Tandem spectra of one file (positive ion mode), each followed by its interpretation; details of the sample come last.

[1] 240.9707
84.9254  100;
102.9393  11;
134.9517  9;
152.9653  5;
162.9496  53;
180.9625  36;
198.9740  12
Likely inorganic or metal-containing ion. Estimated probability 0.80. Observed at 3 s.

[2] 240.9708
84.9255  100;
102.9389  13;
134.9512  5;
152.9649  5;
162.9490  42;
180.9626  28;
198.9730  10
Likely inorganic or metal-containing ion. Estimated probability 0.80. Observed at 5 s.

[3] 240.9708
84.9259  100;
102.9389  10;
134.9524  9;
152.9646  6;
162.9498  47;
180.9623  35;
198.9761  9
Likely inorganic or metal-containing ion. Estimated probability 0.80. Observed at 8 s.

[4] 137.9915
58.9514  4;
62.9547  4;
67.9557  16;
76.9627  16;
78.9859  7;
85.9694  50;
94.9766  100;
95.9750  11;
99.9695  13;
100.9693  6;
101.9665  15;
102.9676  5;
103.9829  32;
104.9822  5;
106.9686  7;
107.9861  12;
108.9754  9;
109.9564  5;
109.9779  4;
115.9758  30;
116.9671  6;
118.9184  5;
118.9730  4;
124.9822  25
Likely inorganic or metal-containing ion. Estimated probability 0.80. Observed at 12 s.

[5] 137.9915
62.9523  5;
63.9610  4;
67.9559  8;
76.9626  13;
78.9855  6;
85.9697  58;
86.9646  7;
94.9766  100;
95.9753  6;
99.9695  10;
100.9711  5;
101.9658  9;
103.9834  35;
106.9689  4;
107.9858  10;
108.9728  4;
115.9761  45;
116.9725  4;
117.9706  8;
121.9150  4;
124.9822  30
Likely inorganic or metal-containing ion. Estimated probability 0.80. Observed at 14 s.

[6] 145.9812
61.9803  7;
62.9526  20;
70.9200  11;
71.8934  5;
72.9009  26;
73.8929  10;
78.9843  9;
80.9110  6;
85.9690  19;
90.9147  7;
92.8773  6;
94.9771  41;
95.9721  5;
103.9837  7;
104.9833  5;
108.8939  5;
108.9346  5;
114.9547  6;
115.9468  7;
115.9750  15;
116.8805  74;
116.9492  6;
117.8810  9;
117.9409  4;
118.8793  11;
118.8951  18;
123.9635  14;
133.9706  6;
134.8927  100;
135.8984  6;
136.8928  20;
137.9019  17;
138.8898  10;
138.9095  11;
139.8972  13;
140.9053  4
Likely inorganic or metal-containing ion. Estimated probability 0.80. Observed at 14 s.

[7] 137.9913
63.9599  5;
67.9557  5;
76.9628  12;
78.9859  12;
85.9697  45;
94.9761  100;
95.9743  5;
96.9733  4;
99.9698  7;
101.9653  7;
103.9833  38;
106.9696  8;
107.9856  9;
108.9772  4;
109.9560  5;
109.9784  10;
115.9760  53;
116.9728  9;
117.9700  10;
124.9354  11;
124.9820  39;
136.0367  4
Likely inorganic or metal-containing ion. Estimated probability 0.80. Observed at 16 s.

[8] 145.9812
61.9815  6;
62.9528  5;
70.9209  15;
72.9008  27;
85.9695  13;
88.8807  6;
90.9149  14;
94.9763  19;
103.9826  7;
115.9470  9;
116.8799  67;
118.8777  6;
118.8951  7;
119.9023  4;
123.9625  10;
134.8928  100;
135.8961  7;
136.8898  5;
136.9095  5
Likely inorganic or metal-containing ion. Estimated probability 0.80. Observed at 20 s.

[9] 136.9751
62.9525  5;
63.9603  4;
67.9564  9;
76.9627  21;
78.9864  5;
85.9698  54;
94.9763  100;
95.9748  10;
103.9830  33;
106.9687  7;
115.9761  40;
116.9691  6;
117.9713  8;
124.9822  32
Likely inorganic or metal-containing ion. Estimated probability 0.80. Observed at 20 s.

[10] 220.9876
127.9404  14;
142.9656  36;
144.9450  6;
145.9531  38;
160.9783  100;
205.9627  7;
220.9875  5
Likely inorganic or metal-containing ion. Estimated probability 0.80. Observed at 23 s.

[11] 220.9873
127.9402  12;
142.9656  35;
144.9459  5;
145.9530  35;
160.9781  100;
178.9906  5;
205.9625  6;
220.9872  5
Likely inorganic or metal-containing ion. Estimated probability 0.80. Observed at 25 s.

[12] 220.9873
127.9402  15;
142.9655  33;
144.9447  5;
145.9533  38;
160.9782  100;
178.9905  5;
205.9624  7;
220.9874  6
Likely inorganic or metal-containing ion. Estimated probability 0.80. Observed at 28 s.

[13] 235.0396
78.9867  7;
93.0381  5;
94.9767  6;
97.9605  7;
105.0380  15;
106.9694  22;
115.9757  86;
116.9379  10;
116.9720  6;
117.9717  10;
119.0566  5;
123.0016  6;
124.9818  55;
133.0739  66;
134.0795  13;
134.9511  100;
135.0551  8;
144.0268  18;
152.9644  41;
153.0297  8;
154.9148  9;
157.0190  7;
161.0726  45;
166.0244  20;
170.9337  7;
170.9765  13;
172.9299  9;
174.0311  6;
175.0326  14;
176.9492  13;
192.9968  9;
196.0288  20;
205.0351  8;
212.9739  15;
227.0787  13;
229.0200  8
Likely calcium adduct ion: CaC6H14N3O2Cl+. Estimated probability 0.62. Observed at 30 s.

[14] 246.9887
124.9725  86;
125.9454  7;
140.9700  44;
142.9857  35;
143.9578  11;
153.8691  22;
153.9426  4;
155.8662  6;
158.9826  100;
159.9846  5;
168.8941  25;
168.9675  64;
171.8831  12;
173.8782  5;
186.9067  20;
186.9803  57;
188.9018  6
Likely inorganic or metal-containing ion. Estimated probability 0.80. Observed at 31 s.

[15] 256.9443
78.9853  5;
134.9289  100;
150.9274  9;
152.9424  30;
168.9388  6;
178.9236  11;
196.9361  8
Likely inorganic or metal-containing ion. Estimated probability 0.80. Observed at 32 s.

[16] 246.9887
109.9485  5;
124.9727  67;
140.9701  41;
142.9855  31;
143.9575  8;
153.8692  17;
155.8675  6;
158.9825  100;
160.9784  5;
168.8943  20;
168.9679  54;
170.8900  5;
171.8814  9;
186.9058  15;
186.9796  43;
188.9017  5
Likely inorganic or metal-containing ion. Estimated probability 0.80. Observed at 33 s.

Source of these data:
Source: Rivulariaceae (cyanobacteria)
MS platform: maXis
This injection: method: C18 reversed phase LC-MS/MS, maXis Q-TOF, ESI
Title: Cyanobacteria extracts and fractions - LC-MSMS
